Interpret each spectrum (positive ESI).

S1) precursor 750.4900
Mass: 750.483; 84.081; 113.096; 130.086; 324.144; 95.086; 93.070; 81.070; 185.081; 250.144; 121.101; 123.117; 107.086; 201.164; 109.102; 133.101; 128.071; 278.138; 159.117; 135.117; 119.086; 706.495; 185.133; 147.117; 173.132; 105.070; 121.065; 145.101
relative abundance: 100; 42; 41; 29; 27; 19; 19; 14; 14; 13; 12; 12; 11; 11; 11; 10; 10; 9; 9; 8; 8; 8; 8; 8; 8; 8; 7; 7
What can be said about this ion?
Candidate ion formulas, none certain: C38H73NO11P+ (score 0.65, explains 100%); C40H68N3O10+ (score 0.18, explains 100%). If right, neutral C38H72NO11P, [M+H]+. Under C38H73NO11P+: fragments: 324.144 C16H22NO6+, 278.138 C15H20NO4+, 250.144 C14H20NO3+, 201.164 C15H21+, 185.133 C14H17+, 185.081 C9H13O4+, 173.132 C13H17+, 159.117 C12H15+, 147.117 C11H15+, 145.101 C11H13+, 135.117 C10H15+, 133.101 C10H13+, 130.086 C6H12NO2+, 128.071 C6H10NO2+, 123.117 C9H15+, 121.101 C9H13+, 121.065 C8H9O+, 119.086 C9H11+, 113.096 C7H13O+, 109.102 C8H13+, 107.086 C8H11+, 105.070 C8H9+, 95.086 C7H11+, 93.070 C7H9+, 84.081 C5H10N+, 81.070 C6H9+. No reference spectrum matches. It comes off at 624 s.

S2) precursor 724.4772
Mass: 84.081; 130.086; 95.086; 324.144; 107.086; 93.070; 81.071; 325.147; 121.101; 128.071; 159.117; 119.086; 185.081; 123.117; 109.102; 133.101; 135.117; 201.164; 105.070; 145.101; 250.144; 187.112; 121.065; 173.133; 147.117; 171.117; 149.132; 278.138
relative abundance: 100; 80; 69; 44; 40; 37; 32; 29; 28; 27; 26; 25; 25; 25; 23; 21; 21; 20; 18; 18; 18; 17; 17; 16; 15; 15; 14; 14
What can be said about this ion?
Fragments with one fitting formula: 173.133 C13H17+, 171.117 C13H15+, 159.117 C12H15+, 149.132 C11H17+, 147.117 C11H15+, 145.101 C11H13+, 135.117 C10H15+, 133.101 C10H13+, 130.086 C6H12NO2+, 128.071 C6H10NO2+, 123.117 C9H15+, 121.101 C9H13+, 121.065 C8H9O+, 119.086 C9H11+, 109.102 C8H13+, 107.086 C8H11+, 105.070 C8H9+, 95.086 C7H11+, 93.070 C7H9+, 84.081 C5H10N+. Commonly read as 84.081 (lysine or pipecolate immonium), though other structures fit. Candidate ion formulas, none certain: C43H66NO8+ (score 0.30, explains 95%). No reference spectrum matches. It comes off at 638 s.

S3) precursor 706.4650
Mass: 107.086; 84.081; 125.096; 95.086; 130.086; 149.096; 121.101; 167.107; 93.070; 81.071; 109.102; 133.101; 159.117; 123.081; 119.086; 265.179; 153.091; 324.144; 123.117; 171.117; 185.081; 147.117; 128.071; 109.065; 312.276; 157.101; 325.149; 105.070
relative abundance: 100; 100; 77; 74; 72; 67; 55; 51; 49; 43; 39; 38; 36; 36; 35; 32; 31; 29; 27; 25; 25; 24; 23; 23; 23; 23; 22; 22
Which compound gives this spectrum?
Candidate ion formulas, none certain: C36H69NO10P+ (score 0.67, explains 91%). Under C36H69NO10P+: main product ions: 324.144 C16H22NO6+, 185.081 C9H13O4+, 171.117 C13H15+, 167.107 C10H15O2+, 159.117 C12H15+, 157.101 C12H13+, 153.091 C9H13O2+, 149.096 C10H13O+, 147.117 C11H15+, 133.101 C10H13+, 130.086 C6H12NO2+, 128.071 C6H10NO2+, 125.096 C8H13O+, 123.117 C9H15+, 123.081 C8H11O+, 121.101 C9H13+, 119.086 C9H11+, 109.102 C8H13+, 109.065 C7H9O+, 107.086 C8H11+, 105.070 C8H9+, 95.086 C7H11+, 93.070 C7H9+, 84.081 C5H10N+, 81.071 C6H9+. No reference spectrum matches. It comes off at 625 s.

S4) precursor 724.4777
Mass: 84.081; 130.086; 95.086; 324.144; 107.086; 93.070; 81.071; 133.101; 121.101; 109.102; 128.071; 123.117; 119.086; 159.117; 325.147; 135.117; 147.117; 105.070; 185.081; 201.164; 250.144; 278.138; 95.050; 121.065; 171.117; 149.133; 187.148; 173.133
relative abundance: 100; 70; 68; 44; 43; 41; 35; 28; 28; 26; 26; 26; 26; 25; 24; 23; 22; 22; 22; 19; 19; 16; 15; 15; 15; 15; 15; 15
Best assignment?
Candidate ion formulas, none certain: C43H66NO8+ (score 0.65, explains 100%). If right, neutral C43H65NO8, [M+H]+. Under C43H66NO8+: fragment formulas: 324.144 C16H22NO6+, 278.138 C15H20NO4+, 250.144 C14H20NO3+, 201.164 C15H21+, 187.148 C14H19+, 185.081 C9H13O4+, 173.133 C13H17+, 171.117 C13H15+, 159.117 C12H15+, 149.133 C11H17+, 147.117 C11H15+, 135.117 C10H15+, 133.101 C10H13+, 130.086 C6H12NO2+, 128.071 C6H10NO2+, 123.117 C9H15+, 121.101 C9H13+, 121.065 C8H9O+, 119.086 C9H11+, 109.102 C8H13+, 107.086 C8H11+, 105.070 C8H9+, 95.086 C7H11+, 95.050 C6H7O+, 93.070 C7H9+, 84.081 C5H10N+, 81.071 C6H9+. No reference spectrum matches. It comes off at 641 s.

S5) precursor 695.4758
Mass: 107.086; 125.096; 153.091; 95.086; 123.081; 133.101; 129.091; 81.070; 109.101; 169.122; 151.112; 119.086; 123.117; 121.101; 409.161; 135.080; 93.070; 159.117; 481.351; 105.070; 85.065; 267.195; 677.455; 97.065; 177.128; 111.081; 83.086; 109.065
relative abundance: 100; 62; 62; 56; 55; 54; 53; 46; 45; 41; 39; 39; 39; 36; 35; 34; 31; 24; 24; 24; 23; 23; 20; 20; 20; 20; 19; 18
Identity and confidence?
Tentative composition C39H67O10+. It comes off at 640 s.
Annotated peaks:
- 81.070: C6H9+
- 83.086: C6H11+
- 85.065: C5H9O+
- 93.070: C7H9+
- 95.086: C7H11+
- 97.065: C6H9O+
- 105.070: C8H9+
- 107.086: C8H11+
- 109.065: C7H9O+
- 109.101: C8H13+
- 111.081: C7H11O+
- 119.086: C9H11+
- 121.101: C9H13+
- 123.081: C8H11O+
- 123.117: C9H15+
- 125.096: C8H13O+
- 129.091: C7H13O2+
- 133.101: C10H13+
- 135.080: C9H11O+
- 151.112: C10H15O+
- 153.091: C9H13O2+
- 159.117: C12H15+
- 169.122: C10H17O2+
- 177.128: C12H17O+
Structure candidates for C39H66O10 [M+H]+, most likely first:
- CC1CC(C)C(O)(CO)OC1C1CC(C)C(C2(C)CCC(C3(C)CC(C)C4(OC(CC5CCC(C)C(C(C)C(=O)O)O5)CCC4C)O3)O2)O1 0.06
- COC1CC(CC2CCC(C)C(C(C)C(=O)O)O2)OC2(OC(C)(C3CCC(C)(C4OC(C5OC(O)C(C)CC5C)CC4C)O3)CC2C)C1C 0.05
- CC(=CC(C)C(=O)O)CCC(O)CC1CC(O)C(C)C2(O1)OC(C)(C1CCC(C)(C3OC(C4OC(CO)C(C)CC4C)CC3C)O1)CC2C 0.04
- not listed 0.85

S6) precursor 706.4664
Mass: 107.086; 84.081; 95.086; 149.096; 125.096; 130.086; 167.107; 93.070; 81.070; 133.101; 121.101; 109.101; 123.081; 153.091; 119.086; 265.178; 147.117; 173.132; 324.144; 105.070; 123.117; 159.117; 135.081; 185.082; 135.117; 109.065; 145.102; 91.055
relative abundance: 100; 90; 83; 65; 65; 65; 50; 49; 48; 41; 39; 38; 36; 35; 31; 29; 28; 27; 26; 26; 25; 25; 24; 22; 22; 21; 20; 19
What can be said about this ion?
Fragments with one fitting formula: 173.132 C13H17+, 159.117 C12H15+, 149.096 C10H13O+, 147.117 C11H15+, 145.102 C11H13+, 135.117 C10H15+, 135.081 C9H11O+, 133.101 C10H13+, 130.086 C6H12NO2+, 125.096 C8H13O+, 123.117 C9H15+, 123.081 C8H11O+, 121.101 C9H13+, 119.086 C9H11+, 109.101 C8H13+, 109.065 C7H9O+, 107.086 C8H11+, 105.070 C8H9+, 95.086 C7H11+, 93.070 C7H9+, 91.055 C7H7+, 84.081 C5H10N+, 81.070 C6H9+. Commonly read as 91.055 (benzyl or tropylium), 84.081 (lysine or pipecolate immonium), though other structures fit. Candidate ion formulas, none certain: C43H64NO7+ (score 0.16, explains 96%). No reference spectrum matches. It comes off at 636 s.

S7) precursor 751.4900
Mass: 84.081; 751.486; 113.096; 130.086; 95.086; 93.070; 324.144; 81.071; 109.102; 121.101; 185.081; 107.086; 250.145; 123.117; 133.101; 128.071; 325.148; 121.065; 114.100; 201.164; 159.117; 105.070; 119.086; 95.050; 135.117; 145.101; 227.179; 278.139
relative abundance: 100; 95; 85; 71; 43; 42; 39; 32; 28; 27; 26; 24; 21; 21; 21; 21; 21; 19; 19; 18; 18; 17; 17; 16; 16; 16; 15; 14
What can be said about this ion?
Fragments with one fitting formula: 159.117 C12H15+, 145.101 C11H13+, 135.117 C10H15+, 133.101 C10H13+, 130.086 C6H12NO2+, 128.071 C6H10NO2+, 123.117 C9H15+, 121.101 C9H13+, 121.065 C8H9O+, 119.086 C9H11+, 113.096 C7H13O+, 109.102 C8H13+, 107.086 C8H11+, 105.070 C8H9+, 95.086 C7H11+, 95.050 C6H7O+, 93.070 C7H9+, 84.081 C5H10N+, 81.071 C6H9+. Commonly read as 84.081 (lysine or pipecolate immonium), though other structures fit. Candidate ion formulas, none certain: C44H67N2O8+ (score 0.19, explains 96%). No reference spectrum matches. It comes off at 637 s.

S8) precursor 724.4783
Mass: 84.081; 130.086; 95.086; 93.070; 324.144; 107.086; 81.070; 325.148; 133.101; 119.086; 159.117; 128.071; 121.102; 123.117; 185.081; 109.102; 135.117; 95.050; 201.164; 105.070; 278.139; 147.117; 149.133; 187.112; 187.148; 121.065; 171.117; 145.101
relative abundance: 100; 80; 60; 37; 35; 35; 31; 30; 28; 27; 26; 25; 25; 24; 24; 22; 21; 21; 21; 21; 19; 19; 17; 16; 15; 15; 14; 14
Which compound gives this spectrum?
Candidate ion formulas, none certain: C43H66NO8+ (score 0.75, explains 95%). If right, neutral C43H65NO8, [M+H]+. Under C43H66NO8+: main product ions: 278.139 C15H20NO4+, 201.164 C15H21+, 187.148 C14H19+, 187.112 C13H15O+, 185.081 C9H13O4+, 171.117 C13H15+, 159.117 C12H15+, 149.133 C11H17+, 147.117 C11H15+, 145.101 C11H13+, 135.117 C10H15+, 133.101 C10H13+, 130.086 C6H12NO2+, 128.071 C6H10NO2+, 123.117 C9H15+, 121.102 C9H13+, 121.065 C8H9O+, 119.086 C9H11+, 109.102 C8H13+, 107.086 C8H11+, 105.070 C8H9+, 95.086 C7H11+, 95.050 C6H7O+, 93.070 C7H9+, 84.081 C5H10N+, 81.070 C6H9+. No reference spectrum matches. It comes off at 625 s.

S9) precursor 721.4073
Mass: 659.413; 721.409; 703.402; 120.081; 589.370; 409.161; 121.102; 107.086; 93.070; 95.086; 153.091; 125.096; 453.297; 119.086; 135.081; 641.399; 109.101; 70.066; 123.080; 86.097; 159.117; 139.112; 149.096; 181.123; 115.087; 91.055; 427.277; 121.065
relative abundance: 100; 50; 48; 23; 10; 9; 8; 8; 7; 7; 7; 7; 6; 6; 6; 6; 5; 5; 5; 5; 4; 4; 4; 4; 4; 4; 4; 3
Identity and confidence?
Fragments with one fitting formula: 135.081 C9H11O+, 125.096 C8H13O+, 121.102 C9H13+, 120.081 C8H10N+, 119.086 C9H11+, 109.101 C8H13+, 107.086 C8H11+, 95.086 C7H11+, 93.070 C7H9+. Commonly read as 120.081 (phenylalanine immonium), though other structures fit. No formula scored well. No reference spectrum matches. It comes off at 646 s.

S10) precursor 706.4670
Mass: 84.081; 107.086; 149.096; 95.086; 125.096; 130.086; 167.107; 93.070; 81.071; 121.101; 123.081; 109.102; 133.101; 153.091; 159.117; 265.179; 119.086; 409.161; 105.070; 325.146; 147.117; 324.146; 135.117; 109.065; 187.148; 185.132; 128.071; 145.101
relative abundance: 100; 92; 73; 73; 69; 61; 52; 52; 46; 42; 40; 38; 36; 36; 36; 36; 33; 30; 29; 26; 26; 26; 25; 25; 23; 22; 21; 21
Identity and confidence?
Candidate ion formulas, none certain: C43H64NO7+ (score 0.61, explains 92%). If right, neutral C43H63NO7, [M+H]+. Under C43H64NO7+: fragment formulas: 324.146 C16H22NO6+, 187.148 C14H19+, 185.132 C14H17+, 167.107 C10H15O2+, 159.117 C12H15+, 153.091 C9H13O2+, 149.096 C10H13O+, 147.117 C11H15+, 145.101 C11H13+, 135.117 C10H15+, 133.101 C10H13+, 130.086 C6H12NO2+, 128.071 C6H10NO2+, 125.096 C8H13O+, 123.081 C8H11O+, 121.101 C9H13+, 119.086 C9H11+, 109.102 C8H13+, 109.065 C7H9O+, 107.086 C8H11+, 105.070 C8H9+, 95.086 C7H11+, 93.070 C7H9+, 84.081 C5H10N+, 81.071 C6H9+. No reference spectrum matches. It comes off at 640 s.

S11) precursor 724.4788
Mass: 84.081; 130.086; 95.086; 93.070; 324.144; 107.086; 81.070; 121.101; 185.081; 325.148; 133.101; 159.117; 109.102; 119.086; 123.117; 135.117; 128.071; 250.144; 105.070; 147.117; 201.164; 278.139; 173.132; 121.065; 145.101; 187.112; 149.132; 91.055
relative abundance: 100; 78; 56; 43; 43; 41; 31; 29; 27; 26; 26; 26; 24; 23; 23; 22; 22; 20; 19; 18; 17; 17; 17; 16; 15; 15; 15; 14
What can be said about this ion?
Candidate ion formulas, none certain: C43H66NO8+ (score 0.59, explains 100%). If right, neutral C43H65NO8, [M+H]+. Under C43H66NO8+: fragment formulas: 324.144 C16H22NO6+, 278.139 C15H20NO4+, 250.144 C14H20NO3+, 201.164 C15H21+, 187.112 C13H15O+, 185.081 C9H13O4+, 173.132 C13H17+, 159.117 C12H15+, 149.132 C11H17+, 147.117 C11H15+, 145.101 C11H13+, 135.117 C10H15+, 133.101 C10H13+, 130.086 C6H12NO2+, 128.071 C6H10NO2+, 123.117 C9H15+, 121.101 C9H13+, 121.065 C8H9O+, 119.086 C9H11+, 109.102 C8H13+, 107.086 C8H11+, 105.070 C8H9+, 95.086 C7H11+, 93.070 C7H9+, 91.055 C7H7+, 84.081 C5H10N+, 81.070 C6H9+. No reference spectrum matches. It comes off at 626 s.

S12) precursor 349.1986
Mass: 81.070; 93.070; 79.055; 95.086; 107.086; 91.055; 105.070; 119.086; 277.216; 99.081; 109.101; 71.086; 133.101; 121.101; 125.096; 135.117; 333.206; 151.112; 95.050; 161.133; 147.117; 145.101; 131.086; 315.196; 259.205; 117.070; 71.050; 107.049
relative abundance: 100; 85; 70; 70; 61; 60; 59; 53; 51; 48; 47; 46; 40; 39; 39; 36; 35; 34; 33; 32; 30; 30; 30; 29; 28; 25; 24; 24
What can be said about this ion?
C18H30NaO5+; most likely C18H30O5 as [M+Na]+. No structure assigned. This scan alone may not settle the call. It comes off at 644 s.
Annotated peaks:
- 71.050: C4H7O+
- 71.086: C5H11+
- 79.055: C6H7+
- 81.070: C6H9+
- 91.055: C7H7+
- 93.070: C7H9+
- 95.050: C6H7O+
- 95.086: C7H11+
- 99.081: C6H11O+
- 105.070: C8H9+
- 107.049: C7H7O+
- 107.086: C8H11+
- 109.101: C8H13+
- 117.070: C9H9+
- 119.086: C9H11+
- 121.101: C9H13+
- 125.096: C8H13O+
- 131.086: C10H11+
- 133.101: C10H13+
- 135.117: C10H15+
- 145.101: C11H13+
- 147.117: C11H15+
- 151.112: C10H15O+
- 161.133: C12H17+

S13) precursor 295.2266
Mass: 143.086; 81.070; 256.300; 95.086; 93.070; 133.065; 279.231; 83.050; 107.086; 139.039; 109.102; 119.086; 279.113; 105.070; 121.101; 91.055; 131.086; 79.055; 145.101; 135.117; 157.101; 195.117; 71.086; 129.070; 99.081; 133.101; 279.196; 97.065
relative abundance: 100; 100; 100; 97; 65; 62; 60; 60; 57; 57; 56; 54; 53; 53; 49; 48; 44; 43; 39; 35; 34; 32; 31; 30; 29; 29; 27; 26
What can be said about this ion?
C18H31O3+; most likely C18H30O3 as [M+H]+. No structure assigned. It comes off at 646 s.
Annotated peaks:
- 71.086: C5H11+
- 79.055: C6H7+
- 81.070: C6H9+
- 83.050: C5H7O+
- 91.055: C7H7+
- 93.070: C7H9+
- 95.086: C7H11+
- 97.065: C6H9O+
- 99.081: C6H11O+
- 105.070: C8H9+
- 107.086: C8H11+
- 109.102: C8H13+
- 119.086: C9H11+
- 121.101: C9H13+
- 129.070: C10H9+
- 131.086: C10H11+
- 133.065: C9H9O+
- 133.101: C10H13+
- 135.117: C10H15+
- 139.039: C7H7O3+
- 143.086: C11H11+
- 145.101: C11H13+
- 157.101: C12H13+
- 279.196: C17H27O3+ (CH4 lost)

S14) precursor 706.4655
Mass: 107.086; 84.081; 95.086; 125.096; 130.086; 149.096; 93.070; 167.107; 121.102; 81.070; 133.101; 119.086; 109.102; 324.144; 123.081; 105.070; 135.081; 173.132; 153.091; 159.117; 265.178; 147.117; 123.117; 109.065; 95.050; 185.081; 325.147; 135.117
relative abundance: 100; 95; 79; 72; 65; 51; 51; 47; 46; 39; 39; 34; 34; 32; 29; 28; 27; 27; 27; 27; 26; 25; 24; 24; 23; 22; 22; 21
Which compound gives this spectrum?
Candidate ion formulas, none certain: C36H69NO10P+ (score 0.71, explains 100%). Under C36H69NO10P+: fragment formulas: 324.144 C16H22NO6+, 185.081 C9H13O4+, 173.132 C13H17+, 167.107 C10H15O2+, 159.117 C12H15+, 153.091 C9H13O2+, 149.096 C10H13O+, 147.117 C11H15+, 135.117 C10H15+, 135.081 C9H11O+, 133.101 C10H13+, 130.086 C6H12NO2+, 125.096 C8H13O+, 123.117 C9H15+, 123.081 C8H11O+, 121.102 C9H13+, 119.086 C9H11+, 109.102 C8H13+, 109.065 C7H9O+, 107.086 C8H11+, 105.070 C8H9+, 95.086 C7H11+, 95.050 C6H7O+, 93.070 C7H9+, 84.081 C5H10N+, 81.070 C6H9+. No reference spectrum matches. It comes off at 634 s.

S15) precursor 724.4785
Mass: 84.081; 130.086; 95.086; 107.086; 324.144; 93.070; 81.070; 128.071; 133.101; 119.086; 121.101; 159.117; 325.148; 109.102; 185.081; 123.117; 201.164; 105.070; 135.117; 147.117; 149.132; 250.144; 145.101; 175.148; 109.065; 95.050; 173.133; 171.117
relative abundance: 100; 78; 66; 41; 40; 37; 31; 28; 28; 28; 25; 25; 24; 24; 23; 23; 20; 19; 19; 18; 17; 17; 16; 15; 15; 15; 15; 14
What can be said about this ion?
Candidate ion formulas, none certain: C43H66NO8+ (score 0.72, explains 96%). If right, neutral C43H65NO8, [M+H]+. Under C43H66NO8+: fragment formulas: 324.144 C16H22NO6+, 250.144 C14H20NO3+, 201.164 C15H21+, 185.081 C9H13O4+, 175.148 C13H19+, 173.133 C13H17+, 171.117 C13H15+, 159.117 C12H15+, 149.132 C11H17+, 147.117 C11H15+, 145.101 C11H13+, 135.117 C10H15+, 133.101 C10H13+, 130.086 C6H12NO2+, 128.071 C6H10NO2+, 123.117 C9H15+, 121.101 C9H13+, 119.086 C9H11+, 109.102 C8H13+, 109.065 C7H9O+, 107.086 C8H11+, 105.070 C8H9+, 95.086 C7H11+, 95.050 C6H7O+, 93.070 C7H9+, 84.081 C5H10N+, 81.070 C6H9+. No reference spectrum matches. It comes off at 627 s.

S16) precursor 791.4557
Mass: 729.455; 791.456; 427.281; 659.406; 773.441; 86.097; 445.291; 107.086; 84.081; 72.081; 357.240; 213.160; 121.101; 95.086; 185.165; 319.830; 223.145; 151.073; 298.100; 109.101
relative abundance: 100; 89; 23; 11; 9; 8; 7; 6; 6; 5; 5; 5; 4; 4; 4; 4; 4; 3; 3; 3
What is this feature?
Fragments with one fitting formula: 107.086 C8H11+, 86.097 C5H12N+, 84.081 C5H10N+. No formula scored well. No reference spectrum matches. It comes off at 624 s.

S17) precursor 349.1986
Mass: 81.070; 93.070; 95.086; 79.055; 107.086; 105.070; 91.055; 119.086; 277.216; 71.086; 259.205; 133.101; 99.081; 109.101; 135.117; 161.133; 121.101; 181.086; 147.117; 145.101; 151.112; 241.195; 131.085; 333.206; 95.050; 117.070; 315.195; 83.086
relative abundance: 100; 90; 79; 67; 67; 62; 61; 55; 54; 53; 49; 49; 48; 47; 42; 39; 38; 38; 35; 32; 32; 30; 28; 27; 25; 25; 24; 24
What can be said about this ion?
C18H30NaO5+; most likely C18H30O5 as [M+Na]+. No structure assigned. This scan alone may not settle the call. It comes off at 639 s.
Annotated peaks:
- 71.086: C5H11+
- 79.055: C6H7+
- 81.070: C6H9+
- 83.086: C6H11+
- 91.055: C7H7+
- 93.070: C7H9+
- 95.050: C6H7O+
- 95.086: C7H11+
- 99.081: C6H11O+
- 105.070: C8H9+
- 107.086: C8H11+
- 109.101: C8H13+
- 117.070: C9H9+
- 119.086: C9H11+
- 121.101: C9H13+
- 131.085: C10H11+
- 133.101: C10H13+
- 135.117: C10H15+
- 145.101: C11H13+
- 147.117: C11H15+
- 151.112: C10H15O+
- 161.133: C12H17+
- 181.086: C10H13O3+

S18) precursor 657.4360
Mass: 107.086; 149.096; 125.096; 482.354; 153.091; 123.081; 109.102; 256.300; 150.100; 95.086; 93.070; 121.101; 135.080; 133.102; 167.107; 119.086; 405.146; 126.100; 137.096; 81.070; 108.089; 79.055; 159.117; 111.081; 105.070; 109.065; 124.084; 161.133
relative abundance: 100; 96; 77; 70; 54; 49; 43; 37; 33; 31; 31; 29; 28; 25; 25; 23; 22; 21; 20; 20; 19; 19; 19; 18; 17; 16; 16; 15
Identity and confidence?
Fragments with one fitting formula: 167.107 C10H15O2+, 161.133 C12H17+, 149.096 C10H13O+, 137.096 C9H13O+, 135.080 C9H11O+, 133.102 C10H13+, 125.096 C8H13O+, 123.081 C8H11O+, 121.101 C9H13+, 119.086 C9H11+, 111.081 C7H11O+, 109.102 C8H13+, 109.065 C7H9O+, 107.086 C8H11+, 105.070 C8H9+, 95.086 C7H11+, 93.070 C7H9+, 81.070 C6H9+, 79.055 C6H7+. Candidate ion formulas, none certain: C31H67N2O8P2+ (score 0.09, explains 93%). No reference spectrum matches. It comes off at 645 s.

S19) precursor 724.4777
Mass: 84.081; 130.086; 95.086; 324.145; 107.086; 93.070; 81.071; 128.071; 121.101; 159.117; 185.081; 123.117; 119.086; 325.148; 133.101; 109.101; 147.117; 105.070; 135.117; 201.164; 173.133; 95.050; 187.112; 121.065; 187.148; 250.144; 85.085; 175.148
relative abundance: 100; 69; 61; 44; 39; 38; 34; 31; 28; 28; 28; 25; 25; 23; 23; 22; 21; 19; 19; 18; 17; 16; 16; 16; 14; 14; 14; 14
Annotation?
Candidate ion formulas, none certain: C43H66NO8+ (score 0.69, explains 96%). If right, neutral C43H65NO8, [M+H]+. Under C43H66NO8+: assigned ions: 324.145 C16H22NO6+, 250.144 C14H20NO3+, 201.164 C15H21+, 187.148 C14H19+, 187.112 C13H15O+, 185.081 C9H13O4+, 175.148 C13H19+, 173.133 C13H17+, 159.117 C12H15+, 147.117 C11H15+, 135.117 C10H15+, 133.101 C10H13+, 130.086 C6H12NO2+, 128.071 C6H10NO2+, 123.117 C9H15+, 121.101 C9H13+, 121.065 C8H9O+, 119.086 C9H11+, 109.101 C8H13+, 107.086 C8H11+, 105.070 C8H9+, 95.086 C7H11+, 95.050 C6H7O+, 93.070 C7H9+, 84.081 C5H10N+, 81.071 C6H9+. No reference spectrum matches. It comes off at 635 s.

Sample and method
MS platform: Q Exactive
Extract: methanol
Medium: MYM
Run type: medium control
Project: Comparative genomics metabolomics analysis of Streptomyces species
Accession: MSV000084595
